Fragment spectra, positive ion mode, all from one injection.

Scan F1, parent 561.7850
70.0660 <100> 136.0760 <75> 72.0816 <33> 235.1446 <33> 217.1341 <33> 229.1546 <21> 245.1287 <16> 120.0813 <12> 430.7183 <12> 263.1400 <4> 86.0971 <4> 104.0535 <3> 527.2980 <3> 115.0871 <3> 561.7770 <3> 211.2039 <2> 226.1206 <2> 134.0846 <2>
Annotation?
Fragments with one fitting formula: 136.0760 C8H10NO+, 120.0813 C8H10N+. Often a marker: 136.0760 (tyrosine immonium); isomers are possible. No formula scored well. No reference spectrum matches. RT 10.5 min.

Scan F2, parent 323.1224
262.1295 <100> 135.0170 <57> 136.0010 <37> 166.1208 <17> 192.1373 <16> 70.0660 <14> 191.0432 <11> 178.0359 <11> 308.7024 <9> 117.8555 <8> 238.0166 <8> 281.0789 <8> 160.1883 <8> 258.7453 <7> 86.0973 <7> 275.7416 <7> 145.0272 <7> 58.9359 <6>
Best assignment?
Best ion formula, uncertain: C13H20N2NaO6+. Another ion of the same compound would help confirm this. RT 11.3 min.
Annotated peaks: 70.0660 C4H8N+; 86.0973 C5H12N+; 135.0170 C4H4N2NaO2+ (C9H16O4 lost); 136.0010 C4H3NNaO3+ (C9H17NO3 lost); 145.0272 C7H6NaO2+ (C6H14N2O4 lost); 166.1208 C8H17NNaO+ (C5H3NO5 lost); 178.0359 C5H8NO6+ (C8H12NNa lost); 191.0432 C7H8N2NaO3+ (C6H12O3 lost); 192.1373 C10H19NNaO+ (C3HNO5 lost)

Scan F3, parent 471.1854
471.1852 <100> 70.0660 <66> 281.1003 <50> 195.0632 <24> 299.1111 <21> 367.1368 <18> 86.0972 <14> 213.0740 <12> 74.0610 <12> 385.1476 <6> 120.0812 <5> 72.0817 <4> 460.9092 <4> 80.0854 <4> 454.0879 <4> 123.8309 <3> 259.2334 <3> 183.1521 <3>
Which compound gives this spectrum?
Fragments with one fitting formula: 120.0812 C8H10N+, 86.0972 C5H12N+. Often a marker: 86.0972 (leucine or isoleucine immonium); isomers are possible. No formula scored well. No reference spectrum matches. RT 11.3 min.

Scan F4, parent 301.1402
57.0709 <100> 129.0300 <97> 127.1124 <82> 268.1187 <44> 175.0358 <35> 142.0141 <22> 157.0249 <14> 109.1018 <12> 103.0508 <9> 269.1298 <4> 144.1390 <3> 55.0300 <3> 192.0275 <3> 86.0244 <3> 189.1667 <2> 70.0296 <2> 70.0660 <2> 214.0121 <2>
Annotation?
Best ion formula, uncertain: C13H21N2O6+. RT 12.1 min.
Annotated peaks: 57.0709 C4H9+; 103.0508 C3H7N2O2+ (C10H14O4 lost); 109.1018 C8H13+ (C5H8N2O6 lost); 127.1124 C8H15O+ (C5H6N2O5 lost); 129.0300 C4H5N2O3+ (C9H16O3 lost); 142.0141 C5H4NO4+ (C8H17NO2 lost); 157.0249 C5H5N2O4+ (C8H16O2 lost); 175.0358 C5H7N2O5+ (C8H14O lost)

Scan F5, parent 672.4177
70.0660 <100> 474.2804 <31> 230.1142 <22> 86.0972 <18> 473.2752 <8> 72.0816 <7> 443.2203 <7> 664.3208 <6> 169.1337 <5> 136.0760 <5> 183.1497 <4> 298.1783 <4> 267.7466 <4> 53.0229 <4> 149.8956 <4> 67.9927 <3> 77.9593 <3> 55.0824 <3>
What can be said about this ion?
Tentatively CC(C)CC(NC(=O)C(Cc1ccccc1)NC(=O)C1CCCN1C(=O)C1CCCN1C(=O)C(NC(=O)C(N)C(C)C)C(C)C)C(=O)O or a related isomer (C35H54N6O7, [M+H]+). Likely class: Polypeptides. What was isolated is the M+1 isotope of that ion. RT 11.2 min.

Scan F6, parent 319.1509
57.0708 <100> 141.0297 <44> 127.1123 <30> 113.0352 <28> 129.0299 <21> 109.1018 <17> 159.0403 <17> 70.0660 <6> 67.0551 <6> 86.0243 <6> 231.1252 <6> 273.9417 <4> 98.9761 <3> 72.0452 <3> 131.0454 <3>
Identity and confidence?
Best ion formula, uncertain: C13H23N2O7+. Another ion of the same compound would help confirm this. RT 11.7 min.
Annotated peaks: 57.0708 C4H9+; 67.0551 C5H7+; 70.0660 C4H8N+; 86.0243 C3H4NO2+; 109.1018 C8H13+; 113.0352 C4H5N2O2+; 127.1123 C8H15O+ (C5H8N2O6 lost); 129.0299 C4H5N2O3+ (C9H18O4 lost); 141.0297 C5H5N2O3+ (C8H18O4 lost); 159.0403 C5H7N2O4+ (C8H16O3 lost)

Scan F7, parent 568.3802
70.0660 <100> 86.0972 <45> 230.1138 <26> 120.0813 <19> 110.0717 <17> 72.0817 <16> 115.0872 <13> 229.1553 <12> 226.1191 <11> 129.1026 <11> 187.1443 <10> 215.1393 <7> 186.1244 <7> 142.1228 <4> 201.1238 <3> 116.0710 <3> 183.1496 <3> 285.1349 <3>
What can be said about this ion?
Fragments with one fitting formula: 129.1026 C6H13N2O+, 120.0813 C8H10N+, 115.0872 C5H11N2O+, 110.0717 C5H8N3+, 86.0972 C5H12N+. Often a marker: 120.0813 (phenylalanine immonium), 110.0717 (histidine immonium), 86.0972 (leucine or isoleucine immonium); isomers are possible. No formula scored well. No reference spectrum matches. RT 10.2 min.

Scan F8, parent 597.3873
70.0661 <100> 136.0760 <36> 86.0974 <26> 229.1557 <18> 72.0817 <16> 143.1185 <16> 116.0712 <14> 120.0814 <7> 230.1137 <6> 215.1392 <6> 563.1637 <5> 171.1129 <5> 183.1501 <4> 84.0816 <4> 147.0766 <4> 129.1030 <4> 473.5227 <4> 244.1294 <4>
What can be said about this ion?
Fragments with one fitting formula: 143.1185 C7H15N2O+, 136.0760 C8H10NO+, 120.0814 C8H10N+, 116.0712 C5H10NO2+. Often a marker: 136.0760 (tyrosine immonium); isomers are possible. No formula scored well. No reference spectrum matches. RT 10.2 min.

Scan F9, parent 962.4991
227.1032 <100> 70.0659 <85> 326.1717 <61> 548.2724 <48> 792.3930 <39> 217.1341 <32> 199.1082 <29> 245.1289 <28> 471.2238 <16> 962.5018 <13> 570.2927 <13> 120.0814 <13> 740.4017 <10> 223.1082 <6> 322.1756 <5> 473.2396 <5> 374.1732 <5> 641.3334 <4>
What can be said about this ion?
Likely formula C48H67N9O12 ([M+H]+, ion C48H68N9O12+). Likely class: Carboxylic acids and derivatives. RT 10.4 min.
Annotated peaks: 70.0659 C4H8N+; 120.0814 C8H10N+; 199.1082 C9H15N2O3+; 217.1341 C13H17N2O+; 223.1082 C11H15N2O3+; 227.1032 C10H15N2O4+; 245.1289 C14H17N2O2+; 322.1756 C12H20N9O2+; 326.1717 C15H24N3O5+; 471.2238 C23H35O10+; 473.2396 C23H37O10+; 792.3930 C35H54N9O12+ (C13H14 lost); 962.5018 C48H68N9O12+ (precursor)
Chance of each structure for C48H67N9O12 [M+H]+: 0.11 CC(NC(=O)C(N)C(C)C)C(=O)N1CCCC1C(=O)NC(Cc1ccccc1)C(=O)N1CCCC1C(=O)NC(CCC(=O)O)C(=O)NC(C(=O)NC(Cc1ccccc1)C(=O)NCC(=O)O)C(C)C (in silico); 0.89 something else

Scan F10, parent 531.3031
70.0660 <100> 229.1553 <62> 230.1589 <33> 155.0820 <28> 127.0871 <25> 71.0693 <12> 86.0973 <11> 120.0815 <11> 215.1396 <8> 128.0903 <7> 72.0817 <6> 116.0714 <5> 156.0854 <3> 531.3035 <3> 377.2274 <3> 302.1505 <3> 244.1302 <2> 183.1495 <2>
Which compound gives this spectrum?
Best ion formula, uncertain: C27H40N5O6+. What was isolated is the M+1 isotope of that ion. RT 11.5 min.

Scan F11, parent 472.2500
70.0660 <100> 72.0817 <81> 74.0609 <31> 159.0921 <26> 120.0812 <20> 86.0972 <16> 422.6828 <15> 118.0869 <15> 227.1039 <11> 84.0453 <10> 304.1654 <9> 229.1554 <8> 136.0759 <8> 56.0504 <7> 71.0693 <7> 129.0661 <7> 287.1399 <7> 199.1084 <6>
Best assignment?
Fragments with one fitting formula: 159.0921 C10H11N2+, 136.0759 C8H10NO+, 129.0661 C5H9N2O2+, 120.0812 C8H10N+, 118.0869 C5H12NO2+, 86.0972 C5H12N+. Often a marker: 159.0921 (tryptophan immonium), 120.0812 (phenylalanine immonium), 86.0972 (leucine or isoleucine immonium); isomers are possible. No formula scored well. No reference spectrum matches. RT 10.9 min.

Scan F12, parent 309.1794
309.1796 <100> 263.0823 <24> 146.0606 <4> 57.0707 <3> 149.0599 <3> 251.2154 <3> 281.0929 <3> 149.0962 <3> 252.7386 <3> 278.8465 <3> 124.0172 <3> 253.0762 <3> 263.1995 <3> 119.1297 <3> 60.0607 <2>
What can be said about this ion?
Composition C14H26N2NaO4+; not identified further. Another ion of the same compound would help confirm this. RT 11.5 min.

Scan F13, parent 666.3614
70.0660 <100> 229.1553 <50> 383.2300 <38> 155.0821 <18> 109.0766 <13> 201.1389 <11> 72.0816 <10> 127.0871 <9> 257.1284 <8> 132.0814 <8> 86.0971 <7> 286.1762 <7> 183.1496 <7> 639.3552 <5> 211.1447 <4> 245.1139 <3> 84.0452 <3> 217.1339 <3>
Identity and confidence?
Likely formula C34H47N7O7 ([M+H]+, ion C34H48N7O7+). RT 12.1 min.
Annotated peaks: 70.0660 C4H8N+; 72.0816 C4H10N+; 86.0971 C5H12N+; 109.0766 C6H9N2+; 127.0871 C6H11N2O+; 132.0814 C9H10N+; 155.0821 C7H11N2O2+; 183.1496 C10H19N2O+; 201.1389 C13H17N2+; 229.1553 C11H21N2O3+; 383.2300 C18H31N4O5+

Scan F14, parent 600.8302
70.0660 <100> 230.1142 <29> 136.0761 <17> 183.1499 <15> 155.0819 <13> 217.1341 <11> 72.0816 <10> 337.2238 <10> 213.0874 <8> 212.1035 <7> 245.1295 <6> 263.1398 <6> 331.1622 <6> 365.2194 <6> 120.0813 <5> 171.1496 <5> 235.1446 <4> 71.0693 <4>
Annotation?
Fragments with one fitting formula: 155.0819 C7H11N2O2+, 136.0761 C8H10NO+, 120.0813 C8H10N+. Often a marker: 136.0761 (tyrosine immonium); isomers are possible. No formula scored well. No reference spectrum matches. RT 10.4 min.

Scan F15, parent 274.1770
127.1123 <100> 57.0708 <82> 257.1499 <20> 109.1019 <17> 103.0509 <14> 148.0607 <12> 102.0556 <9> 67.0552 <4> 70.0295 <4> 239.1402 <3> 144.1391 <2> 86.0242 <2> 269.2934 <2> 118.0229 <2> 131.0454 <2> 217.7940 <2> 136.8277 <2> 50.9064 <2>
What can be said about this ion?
Likely formula C12H23N3O4 ([M+H]+, ion C12H24N3O4+). Likely class: Carboxylic acids and derivatives. RT 11.0 min.
Annotated peaks: 57.0708 C4H9+; 102.0556 C4H8NO2+ (C8H16N2O2 lost); 103.0509 C3H7N2O2+ (C9H17NO2 lost); 109.1019 C8H13+ (C4H11N3O4 lost); 127.1123 C8H15O+ (C4H9N3O3 lost); 148.0607 C5H10NO4+ (C7H14N2 lost); 257.1499 C12H21N2O4+ (NH3 lost)

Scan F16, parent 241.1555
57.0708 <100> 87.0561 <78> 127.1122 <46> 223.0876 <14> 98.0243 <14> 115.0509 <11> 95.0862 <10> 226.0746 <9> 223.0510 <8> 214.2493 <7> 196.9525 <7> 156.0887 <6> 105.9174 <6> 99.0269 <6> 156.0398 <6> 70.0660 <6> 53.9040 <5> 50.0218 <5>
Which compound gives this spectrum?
Likely formula C12H20N2O3 ([M+H]+, ion C12H21N2O3+). Likely class: Carboxylic acids and derivatives. RT 11.7 min.
Annotated peaks: 57.0708 C4H9+ (C8H12N2O3 lost); 70.0660 C4H8N+ (C8H13NO3 lost); 87.0561 C3H7N2O+ (C9H14O2 lost); 95.0862 C7H11+ (C5H10N2O3 lost); 98.0243 C4H4NO2+ (C8H17NO lost); 115.0509 C4H7N2O2+ (C8H14O lost); 127.1122 C8H15O+ (C4H6N2O2 lost)
Chance of each structure for C12H20N2O3 [M+H]+: 0.14 CCCCCCCC(=O)NC1CC(=O)NC1=O (in silico); 0.86 something else

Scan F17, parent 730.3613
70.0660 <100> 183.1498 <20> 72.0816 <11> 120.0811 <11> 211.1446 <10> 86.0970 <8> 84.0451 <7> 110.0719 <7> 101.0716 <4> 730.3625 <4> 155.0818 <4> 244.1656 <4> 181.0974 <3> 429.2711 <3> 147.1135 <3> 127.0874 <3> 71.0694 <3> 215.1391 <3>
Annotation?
Best ion formula, uncertain: C35H52N7O8S+. This spectrum alone may not be enough to confirm it. RT 10.3 min.
Annotated peaks: 70.0660 C4H8N+; 72.0816 C4H10N+; 84.0451 C4H6NO+; 86.0970 C5H12N+; 101.0716 C4H9N2O+; 110.0719 C5H8N3+; 120.0811 C8H10N+; 183.1498 C10H19N2O+; 211.1446 C11H19N2O2+; 730.3625 C35H52N7O8S+ (precursor)
Chance of each structure for C35H51N7O8S [M+H]+: 0.14 CSCCC(NC(=O)C1CCC(=O)N1)C(=O)N1CCCC1C(=O)NC(Cc1ccccc1)C(=O)N1CCCC1C(=O)NC(CCCCN)C(=O)O (in silico); 0.86 something else

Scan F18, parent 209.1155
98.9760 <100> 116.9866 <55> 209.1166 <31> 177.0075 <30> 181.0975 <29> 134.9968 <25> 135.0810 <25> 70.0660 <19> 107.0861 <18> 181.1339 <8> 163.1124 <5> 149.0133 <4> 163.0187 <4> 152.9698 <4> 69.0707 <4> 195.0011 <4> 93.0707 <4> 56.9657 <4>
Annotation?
Fragments with one fitting formula: 135.0810 C9H11O+. No formula scored well. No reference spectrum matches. RT 11.3 min.

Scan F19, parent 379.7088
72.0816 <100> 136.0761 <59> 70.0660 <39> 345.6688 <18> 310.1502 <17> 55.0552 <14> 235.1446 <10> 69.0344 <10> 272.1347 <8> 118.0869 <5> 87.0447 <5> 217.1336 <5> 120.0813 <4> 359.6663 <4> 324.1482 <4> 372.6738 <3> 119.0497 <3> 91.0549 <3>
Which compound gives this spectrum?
Fragments with one fitting formula: 136.0761 C8H10NO+, 118.0869 C5H12NO2+, 87.0447 C4H7O2+. Often a marker: 136.0761 (tyrosine immonium); isomers are possible. No formula scored well. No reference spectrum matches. RT 10.2 min.

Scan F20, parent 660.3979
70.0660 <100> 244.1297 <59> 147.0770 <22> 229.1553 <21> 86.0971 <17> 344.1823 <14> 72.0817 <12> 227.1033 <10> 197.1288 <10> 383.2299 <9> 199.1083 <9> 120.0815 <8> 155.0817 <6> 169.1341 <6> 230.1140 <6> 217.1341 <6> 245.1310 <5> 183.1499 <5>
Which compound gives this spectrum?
Fragments with one fitting formula: 169.1341 C9H17N2O+, 155.0817 C7H11N2O2+, 147.0770 C5H11N2O3+, 120.0815 C8H10N+, 86.0971 C5H12N+. Often a marker: 86.0971 (leucine or isoleucine immonium); isomers are possible. No formula scored well. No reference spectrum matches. RT 11.3 min.

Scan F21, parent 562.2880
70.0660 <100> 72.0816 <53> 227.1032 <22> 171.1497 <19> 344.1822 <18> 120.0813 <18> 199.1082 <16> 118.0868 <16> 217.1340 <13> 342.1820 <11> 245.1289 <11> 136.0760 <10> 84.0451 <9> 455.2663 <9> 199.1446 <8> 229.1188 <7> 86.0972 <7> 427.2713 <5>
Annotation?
Fragments with one fitting formula: 171.1497 C9H19N2O+, 136.0760 C8H10NO+, 120.0813 C8H10N+, 118.0868 C5H12NO2+, 86.0972 C5H12N+, 84.0451 C4H6NO+. Often a marker: 120.0813 (phenylalanine immonium); isomers are possible. No formula scored well. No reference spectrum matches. RT 10.6 min.

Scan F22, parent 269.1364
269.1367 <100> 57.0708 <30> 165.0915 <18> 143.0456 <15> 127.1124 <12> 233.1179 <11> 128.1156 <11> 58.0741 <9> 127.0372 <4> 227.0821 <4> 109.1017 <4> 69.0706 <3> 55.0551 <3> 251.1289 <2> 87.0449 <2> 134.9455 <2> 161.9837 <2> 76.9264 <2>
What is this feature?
Fragments with one fitting formula: 127.1124 C8H15O+, 109.1017 C8H13+, 87.0449 C4H7O2+. No formula scored well. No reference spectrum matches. RT 12.0 min.

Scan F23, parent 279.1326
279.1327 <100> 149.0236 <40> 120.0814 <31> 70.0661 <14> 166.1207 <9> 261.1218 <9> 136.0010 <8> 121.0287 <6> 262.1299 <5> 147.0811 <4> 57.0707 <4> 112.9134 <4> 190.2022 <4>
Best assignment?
Losses from the precursor: H2O to 261.1218. Fragments with one fitting formula: 149.0236 C8H5O3+, 120.0814 C8H10N+. Often a marker: 149.0236 (phthalate), 120.0814 (phenylalanine immonium); isomers are possible. No formula scored well. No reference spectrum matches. RT 11.4 min.

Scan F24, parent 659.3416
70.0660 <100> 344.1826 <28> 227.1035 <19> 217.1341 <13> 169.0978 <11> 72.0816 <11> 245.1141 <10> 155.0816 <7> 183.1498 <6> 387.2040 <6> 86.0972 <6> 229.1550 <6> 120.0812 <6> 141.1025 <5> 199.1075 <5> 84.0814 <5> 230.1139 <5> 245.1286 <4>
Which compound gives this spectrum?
Best ion formula, uncertain: C32H47N6O9+. RT 10.3 min.
Annotated peaks: 70.0660 C4H8N+; 72.0816 C4H10N+; 84.0814 C5H10N+; 86.0972 C5H12N+; 120.0812 C8H10N+; 141.1025 C7H13N2O+; 155.0816 C7H11N2O2+; 169.0978 C8H13N2O2+; 183.1498 C10H19N2O+; 217.1341 C13H17N2O+; 227.1035 C10H15N2O4+; 229.1550 C11H21N2O3+; 230.1139 C9H16N3O4+; 245.1141 C10H17N2O5+; 245.1286 C14H17N2O2+; 344.1826 C15H26N3O6+

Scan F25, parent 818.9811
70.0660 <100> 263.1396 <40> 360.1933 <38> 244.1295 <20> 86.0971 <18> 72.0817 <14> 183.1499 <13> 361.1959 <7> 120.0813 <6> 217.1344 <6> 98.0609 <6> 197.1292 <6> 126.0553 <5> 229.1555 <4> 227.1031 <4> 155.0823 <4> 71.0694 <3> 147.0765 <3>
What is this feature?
Fragments with one fitting formula: 126.0553 C6H8NO2+, 120.0813 C8H10N+, 98.0609 C5H8NO+, 86.0971 C5H12N+. Often a marker: 86.0971 (leucine or isoleucine immonium); isomers are possible. No formula scored well. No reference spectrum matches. RT 12.1 min.

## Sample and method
Organism or sample type: Pseudomonas fluorescens
Instrument: Q Exactive
Study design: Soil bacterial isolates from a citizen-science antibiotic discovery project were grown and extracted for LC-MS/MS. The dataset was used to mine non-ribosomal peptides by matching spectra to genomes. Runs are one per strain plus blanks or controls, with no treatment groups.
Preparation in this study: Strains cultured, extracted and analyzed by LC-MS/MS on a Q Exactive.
Sample: strain: FW300-N2E3
Project: Tiny Earth JGI strains Batch 1
Tags: Tiny Earth, JGI, Antibiotic Discovery
Accession: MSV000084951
